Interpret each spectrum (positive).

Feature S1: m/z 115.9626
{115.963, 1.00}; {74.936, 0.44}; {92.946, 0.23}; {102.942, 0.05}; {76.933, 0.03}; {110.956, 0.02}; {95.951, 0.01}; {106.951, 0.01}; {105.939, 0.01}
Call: Reads as inorganic or metal-containing ion. A better scan would help confirm this. Estimated probability 0.78. Elutes at 881 s.

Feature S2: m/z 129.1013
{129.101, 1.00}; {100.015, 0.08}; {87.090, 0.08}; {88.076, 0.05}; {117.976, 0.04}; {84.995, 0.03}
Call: The ion is C6H13N2O+. Elutes at 876 s.

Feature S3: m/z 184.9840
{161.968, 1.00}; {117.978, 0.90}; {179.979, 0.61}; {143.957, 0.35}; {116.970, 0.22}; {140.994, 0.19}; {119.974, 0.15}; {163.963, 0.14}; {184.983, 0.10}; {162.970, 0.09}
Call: Reads as inorganic or metal-containing ion. Estimated probability 0.80. Elutes at 881 s.

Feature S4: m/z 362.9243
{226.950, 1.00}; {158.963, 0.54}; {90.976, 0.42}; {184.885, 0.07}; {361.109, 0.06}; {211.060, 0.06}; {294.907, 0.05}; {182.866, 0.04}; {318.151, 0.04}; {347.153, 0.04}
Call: Reads as inorganic or metal-containing ion. Estimated probability 0.80. Elutes at 871 s.

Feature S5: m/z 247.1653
{124.085, 1.00} C6H10N3+ (loss of C6H9N3); {247.166, 0.32} precursor; {148.088, 0.12}; {125.089, 0.09}; {165.115, 0.08}; {105.988, 0.05}; {189.108, 0.04}; {124.059, 0.04}; {152.090, 0.04}; {206.166, 0.04}
Call: Tentative composition C12H19N6+. A better scan would help confirm this. Estimated probability 0.90. Elutes at 878 s.

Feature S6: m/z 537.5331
{282.278, 1.00} C18H36NO+; {537.533, 0.49} precursor; {283.280, 0.20}; {299.304, 0.16} C18H39N2O+; {281.294, 0.16} C18H37N2+; {282.238, 0.04}; {426.802, 0.03}
Call: [M+H]+ of C34H68N2O2; a weak lead is N-[2-(hexadecanoylamino)ethyl]hexadecanamide, CCCCCCCCCCCCCCCC(=O)NCCNC(=O)CCCCCCCCCCCCCCC or something close to it. Class: Fatty Acyls. Estimated probability 0.68. Elutes at 853 s.
Structure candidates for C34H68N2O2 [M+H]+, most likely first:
N-[2-(hexadecanoylamino)ethyl]hexadecanamide, CCCCCCCCCCCCCCCC(=O)NCCNC(=O)CCCCCCCCCCCCCCC (68%)
none of these (32%)

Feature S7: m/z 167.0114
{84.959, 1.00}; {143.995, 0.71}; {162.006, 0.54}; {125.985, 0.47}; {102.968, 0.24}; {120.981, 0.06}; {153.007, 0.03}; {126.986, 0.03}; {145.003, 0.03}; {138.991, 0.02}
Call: Reads as inorganic or metal-containing ion. Estimated probability 0.80. Elutes at 883 s.

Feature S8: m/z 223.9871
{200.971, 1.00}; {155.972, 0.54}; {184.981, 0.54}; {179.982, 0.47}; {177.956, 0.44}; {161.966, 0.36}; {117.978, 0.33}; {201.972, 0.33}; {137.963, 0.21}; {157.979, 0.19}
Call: Reads as inorganic or metal-containing ion. Estimated probability 0.80. Elutes at 879 s.

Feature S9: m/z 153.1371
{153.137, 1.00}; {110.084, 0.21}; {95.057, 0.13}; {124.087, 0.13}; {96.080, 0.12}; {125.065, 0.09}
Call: The ion is C9H17N2+. Elutes at 878 s.

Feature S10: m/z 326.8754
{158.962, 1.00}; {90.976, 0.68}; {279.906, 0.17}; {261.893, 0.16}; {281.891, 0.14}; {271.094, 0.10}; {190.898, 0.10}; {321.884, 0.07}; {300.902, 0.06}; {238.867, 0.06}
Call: Probably not a sample metabolite as such: salt cluster ion, C2H4O4Cl2F3Na3K+. A better scan would help confirm this. Estimated probability 0.93. Elutes at 859 s.

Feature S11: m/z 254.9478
{213.920, 1.00} C5H3Cl3NO2+ (loss of C2H3N); {254.946, 0.49} precursor; {236.937, 0.48} C7H4Cl3N2O+ (loss of H2O); {231.934, 0.37}; {169.929, 0.28}; {184.966, 0.24} C7H3Cl2N2+ (loss of H3ClO2); {167.909, 0.15}; {179.925, 0.15}; {210.957, 0.15} C6H6Cl3N2+ (loss of CO2); {159.972, 0.14}
Call: Tentative composition C7H6Cl3N2O2+. A better scan would help confirm this. Estimated probability 0.80. Elutes at 893 s.

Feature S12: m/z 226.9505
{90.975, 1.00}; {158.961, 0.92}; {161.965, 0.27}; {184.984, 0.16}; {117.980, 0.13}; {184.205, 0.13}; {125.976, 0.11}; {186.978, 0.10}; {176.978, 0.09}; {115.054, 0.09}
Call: Reads as inorganic or metal-containing ion. A better scan would help confirm this. Estimated probability 0.78. Elutes at 859 s.

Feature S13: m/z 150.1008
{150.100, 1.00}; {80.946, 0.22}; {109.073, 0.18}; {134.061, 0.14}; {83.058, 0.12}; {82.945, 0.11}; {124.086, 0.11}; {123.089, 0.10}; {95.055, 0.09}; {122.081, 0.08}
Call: Tentative composition C8H12N3+. A better scan would help confirm this. Elutes at 868 s.

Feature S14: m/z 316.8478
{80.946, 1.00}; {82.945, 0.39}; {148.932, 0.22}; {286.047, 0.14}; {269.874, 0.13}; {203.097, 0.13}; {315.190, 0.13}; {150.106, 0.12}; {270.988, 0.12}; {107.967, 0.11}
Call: Reads as inorganic or metal-containing ion. A better scan would help confirm this. Estimated probability 0.56. Elutes at 842 s.

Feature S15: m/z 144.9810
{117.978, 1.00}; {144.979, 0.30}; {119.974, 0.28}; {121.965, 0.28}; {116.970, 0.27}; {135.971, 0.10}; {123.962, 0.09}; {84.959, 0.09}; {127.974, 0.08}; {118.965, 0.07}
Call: Reads as inorganic or metal-containing ion. Estimated probability 0.80. Elutes at 880 s.

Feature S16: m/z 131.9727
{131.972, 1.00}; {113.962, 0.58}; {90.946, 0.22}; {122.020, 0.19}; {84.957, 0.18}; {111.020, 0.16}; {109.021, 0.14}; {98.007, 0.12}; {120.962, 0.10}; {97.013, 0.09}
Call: Probably not a sample metabolite as such: iron adduct ion, FeC2H6NO2+. A better scan would help confirm this. Estimated probability 0.95. Elutes at 885 s.

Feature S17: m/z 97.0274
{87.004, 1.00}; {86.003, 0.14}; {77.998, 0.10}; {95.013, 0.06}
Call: Tentative composition C5H5O2+. A better scan would help confirm this. Much of the strong signal is not assigned to this ion. Elutes at 889 s.

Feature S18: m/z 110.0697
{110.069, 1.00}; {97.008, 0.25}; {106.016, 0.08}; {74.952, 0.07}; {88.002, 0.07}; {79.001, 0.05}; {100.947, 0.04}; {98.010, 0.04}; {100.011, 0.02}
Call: The ion is C5H8N3+. A better scan would help confirm this. Elutes at 871 s.

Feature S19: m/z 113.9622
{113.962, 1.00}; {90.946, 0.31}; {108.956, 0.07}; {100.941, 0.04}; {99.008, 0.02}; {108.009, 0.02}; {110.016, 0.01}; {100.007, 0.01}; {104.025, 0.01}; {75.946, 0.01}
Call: Probably not a sample metabolite as such: iron adduct ion, FeC2H4NO+. A better scan would help confirm this. Estimated probability 0.91. Elutes at 885 s.

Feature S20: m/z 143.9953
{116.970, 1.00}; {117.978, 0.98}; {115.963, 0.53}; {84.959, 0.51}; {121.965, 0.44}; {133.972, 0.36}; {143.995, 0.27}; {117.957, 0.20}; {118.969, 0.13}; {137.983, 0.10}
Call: Reads as inorganic or metal-containing ion. Estimated probability 0.80. Elutes at 881 s.

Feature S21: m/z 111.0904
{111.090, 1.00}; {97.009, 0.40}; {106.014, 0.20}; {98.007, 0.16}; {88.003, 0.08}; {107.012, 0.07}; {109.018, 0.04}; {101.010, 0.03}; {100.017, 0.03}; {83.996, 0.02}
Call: Tentative composition C6H11N2+. A better scan would help confirm this. Elutes at 877 s.

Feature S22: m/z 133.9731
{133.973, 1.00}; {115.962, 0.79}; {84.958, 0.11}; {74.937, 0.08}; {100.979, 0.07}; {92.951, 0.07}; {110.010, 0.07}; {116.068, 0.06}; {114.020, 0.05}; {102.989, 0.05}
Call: Reads as inorganic or metal-containing ion. Estimated probability 0.80. Elutes at 881 s.

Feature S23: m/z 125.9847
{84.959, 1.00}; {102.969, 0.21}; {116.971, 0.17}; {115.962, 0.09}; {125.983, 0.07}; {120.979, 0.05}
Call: Reads as inorganic or metal-containing ion. Estimated probability 0.80. Elutes at 882 s.

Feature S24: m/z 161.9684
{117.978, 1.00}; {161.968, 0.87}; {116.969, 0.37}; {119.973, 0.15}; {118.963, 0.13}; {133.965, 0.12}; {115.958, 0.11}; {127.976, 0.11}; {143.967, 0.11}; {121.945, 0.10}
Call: Reads as inorganic or metal-containing ion. A better scan would help confirm this. Estimated probability 0.78. Elutes at 881 s.

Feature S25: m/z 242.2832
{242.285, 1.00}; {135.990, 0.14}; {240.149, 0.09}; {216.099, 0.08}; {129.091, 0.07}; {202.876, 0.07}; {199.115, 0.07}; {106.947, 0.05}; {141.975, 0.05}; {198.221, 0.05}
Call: Tentative composition C16H36N+. Elutes at 864 s.

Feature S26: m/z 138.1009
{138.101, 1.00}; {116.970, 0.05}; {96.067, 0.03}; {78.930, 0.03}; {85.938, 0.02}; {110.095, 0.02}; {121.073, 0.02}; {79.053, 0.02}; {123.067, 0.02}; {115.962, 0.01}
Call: The ion is C7H12N3+. A better scan would help confirm this. Elutes at 875 s.

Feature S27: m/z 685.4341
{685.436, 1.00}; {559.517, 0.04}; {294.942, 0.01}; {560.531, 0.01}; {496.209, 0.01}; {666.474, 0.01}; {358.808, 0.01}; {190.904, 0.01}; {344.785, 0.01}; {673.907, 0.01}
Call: The ion is C42H63NaO4P+. Another ion of the same compound would help confirm this. Elutes at 858 s.

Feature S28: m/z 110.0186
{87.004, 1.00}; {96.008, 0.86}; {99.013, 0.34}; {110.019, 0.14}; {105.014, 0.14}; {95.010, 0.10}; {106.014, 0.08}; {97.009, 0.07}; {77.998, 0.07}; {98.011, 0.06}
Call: Probably not a sample metabolite as such: magnesium adduct ion, MgC2H7O2Na+. Estimated probability 0.81. Elutes at 889 s.

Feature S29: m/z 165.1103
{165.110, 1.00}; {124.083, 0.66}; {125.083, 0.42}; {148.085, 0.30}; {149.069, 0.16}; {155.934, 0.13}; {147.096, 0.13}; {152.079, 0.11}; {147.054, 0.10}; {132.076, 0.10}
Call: Tentative composition C6H14N4Na+. The call may need more than this one scan. Elutes at 865 s.

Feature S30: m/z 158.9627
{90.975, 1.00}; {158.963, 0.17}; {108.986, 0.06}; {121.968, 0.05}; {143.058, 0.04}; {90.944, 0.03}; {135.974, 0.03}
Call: Reads as inorganic or metal-containing ion. Estimated probability 0.80. Elutes at 872 s.

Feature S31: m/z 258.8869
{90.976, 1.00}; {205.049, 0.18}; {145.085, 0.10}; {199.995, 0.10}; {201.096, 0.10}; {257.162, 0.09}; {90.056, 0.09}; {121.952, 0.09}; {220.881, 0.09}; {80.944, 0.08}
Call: Probably not a sample metabolite as such: salt cluster ion, CH5O4Cl2Na3K+. A better scan would help confirm this. Estimated probability 0.94. Elutes at 846 s.

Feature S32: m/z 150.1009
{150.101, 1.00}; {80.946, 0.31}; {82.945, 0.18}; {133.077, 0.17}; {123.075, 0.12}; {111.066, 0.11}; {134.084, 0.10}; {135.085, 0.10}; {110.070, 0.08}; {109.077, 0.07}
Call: The ion is C8H12N3+. A better scan would help confirm this. Elutes at 844 s.

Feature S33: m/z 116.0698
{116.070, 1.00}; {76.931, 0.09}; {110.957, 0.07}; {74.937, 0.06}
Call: The ion is C5H10NO2+. A better scan would help confirm this. Elutes at 849 s.

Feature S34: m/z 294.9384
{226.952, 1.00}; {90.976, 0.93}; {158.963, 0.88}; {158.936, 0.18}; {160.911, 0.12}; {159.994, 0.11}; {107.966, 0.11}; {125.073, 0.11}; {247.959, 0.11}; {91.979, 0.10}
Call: Probably not a sample metabolite as such: salt cluster ion, C4O4F6Na3+. Estimated probability 0.97. Elutes at 864 s.

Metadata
Species: Citrus sinensis
Instrument: maXis 4G
Study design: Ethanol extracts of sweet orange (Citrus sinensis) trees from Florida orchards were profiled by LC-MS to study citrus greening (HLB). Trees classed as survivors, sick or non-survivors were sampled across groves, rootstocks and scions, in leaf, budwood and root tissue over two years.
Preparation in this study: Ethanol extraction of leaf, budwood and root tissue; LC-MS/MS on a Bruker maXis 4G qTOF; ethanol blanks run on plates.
Disease rating: 5
Genotype: rootstock Swingle
Material: Roots
Setting: orchard grove
Strain: Valencia scion
Extract: ethanol
Data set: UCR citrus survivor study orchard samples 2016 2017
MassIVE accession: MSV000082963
